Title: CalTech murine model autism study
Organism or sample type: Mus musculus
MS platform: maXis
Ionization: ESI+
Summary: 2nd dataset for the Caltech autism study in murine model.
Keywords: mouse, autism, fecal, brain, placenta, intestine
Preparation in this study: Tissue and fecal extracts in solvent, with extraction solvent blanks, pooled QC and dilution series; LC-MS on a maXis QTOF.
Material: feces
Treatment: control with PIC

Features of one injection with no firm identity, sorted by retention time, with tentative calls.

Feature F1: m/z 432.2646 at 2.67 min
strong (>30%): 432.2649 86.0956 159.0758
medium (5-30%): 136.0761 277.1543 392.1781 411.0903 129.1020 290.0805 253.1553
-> By mass alone: 159.0758 C6H11N2O3+, 129.1020 C6H13N2O+, 86.0956 C5H12N+.

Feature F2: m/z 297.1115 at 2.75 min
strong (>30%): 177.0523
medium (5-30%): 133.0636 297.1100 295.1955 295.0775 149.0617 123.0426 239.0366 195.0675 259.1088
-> Ion formula probably C18H17O4+. This ion alone may not settle the call. Some main peaks are unassigned, so the spectrum may be mixed.

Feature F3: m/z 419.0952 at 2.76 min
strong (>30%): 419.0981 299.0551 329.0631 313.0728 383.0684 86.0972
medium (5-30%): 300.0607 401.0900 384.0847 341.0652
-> Unassigned.

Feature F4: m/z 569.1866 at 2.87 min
strong (>30%): 533.1617 [C26H29O12+ (2 H2O lost)] 551.1760 [C26H31O13+ (H2O lost)] 569.1882 [precursor] 515.1579
medium (5-30%): 431.1337 [C22H23O9+] 534.1694 [C26H30O12+•] 485.1434 [C25H25O10+ (CH8O4 lost)] 461.1453 516.1586 395.1104
-> Ion formula probably C26H33O14+. (p = 0.83)

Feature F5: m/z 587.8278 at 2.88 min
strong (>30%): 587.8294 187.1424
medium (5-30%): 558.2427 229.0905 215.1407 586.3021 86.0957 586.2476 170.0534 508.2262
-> By mass alone: 86.0957 C5H12N+.

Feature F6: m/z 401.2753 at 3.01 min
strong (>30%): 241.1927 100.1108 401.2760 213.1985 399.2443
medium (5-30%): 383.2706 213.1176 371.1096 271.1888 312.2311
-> By mass alone: 100.1108 C6H14N+.

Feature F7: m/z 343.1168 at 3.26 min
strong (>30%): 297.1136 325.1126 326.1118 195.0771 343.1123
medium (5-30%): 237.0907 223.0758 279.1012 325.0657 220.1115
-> Ion formula probably C19H19O6+. Some main peaks are unassigned, so the spectrum may be mixed.

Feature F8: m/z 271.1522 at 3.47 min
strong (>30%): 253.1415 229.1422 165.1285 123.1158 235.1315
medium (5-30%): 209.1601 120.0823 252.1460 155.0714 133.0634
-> Losses from the precursor: H2O to 253.1415, 2 H2O to 235.1315, C2H2O to 229.1422. By mass alone: 123.1158 C9H15+.

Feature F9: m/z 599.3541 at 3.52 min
strong (>30%): 599.3525 [precursor] 169.0959 [C8H13N2O2+] 141.1033 282.1784
medium (5-30%): 301.1536 [C17H21N2O3+] 468.2539 318.1863 159.0905 [C10H11N2+] 272.1717 283.1931 [C19H25NO+•]
-> Ion formula probably C31H47N6O6+. (p = 0.62).
Chance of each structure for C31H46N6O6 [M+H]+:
  0.11 CCC(C)C(NC(=O)C(C)NC(=O)C1CCCN1)C(=O)NC(Cc1c[nH]c2ccccc12)C(=O)NC(CC(C)C)C(=O)O (in silico)
  0.09 CCC(C)C(NC(=O)C(C)NC(=O)C1CCCN1C(=O)C(N)Cc1c[nH]c2ccccc12)C(=O)NC(CC(C)C)C(=O)O
  0.80 other

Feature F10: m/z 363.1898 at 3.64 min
strong (>30%): 238.1058 [C12H16NO4+]
medium (5-30%): 150.0535 [C8H8NO2+] 319.1626 [C17H23N2O4+ (C2H4O lost)] 164.0718 166.0847 [C9H12NO2+] 192.0581 148.0703 291.1682 [C16H23N2O3+ (C3H4O2 lost)] 239.1101 231.1472 [C14H19N2O+]
-> Ion formula probably C19H27N2O5+. A better scan would help confirm this. (p = 0.77)

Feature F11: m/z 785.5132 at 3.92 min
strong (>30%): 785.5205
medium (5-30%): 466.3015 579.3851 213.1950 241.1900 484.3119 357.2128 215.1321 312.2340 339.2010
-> No annotation.

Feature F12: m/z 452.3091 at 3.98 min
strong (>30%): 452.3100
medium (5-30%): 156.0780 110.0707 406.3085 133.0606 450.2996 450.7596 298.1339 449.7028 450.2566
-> Ion formula probably C24H42N3O5+. A better scan would help confirm this.

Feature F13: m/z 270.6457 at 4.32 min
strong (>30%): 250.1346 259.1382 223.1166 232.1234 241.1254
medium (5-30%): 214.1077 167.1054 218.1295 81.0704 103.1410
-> Not annotated.

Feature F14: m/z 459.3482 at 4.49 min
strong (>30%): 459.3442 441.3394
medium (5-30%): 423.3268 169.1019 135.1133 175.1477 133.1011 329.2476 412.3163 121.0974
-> The ion is C29H47O4+. A better scan would help confirm this.

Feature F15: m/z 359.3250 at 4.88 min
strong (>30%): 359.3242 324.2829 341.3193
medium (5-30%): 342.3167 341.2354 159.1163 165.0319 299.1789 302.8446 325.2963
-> By mass alone: 159.1163 C12H15+.
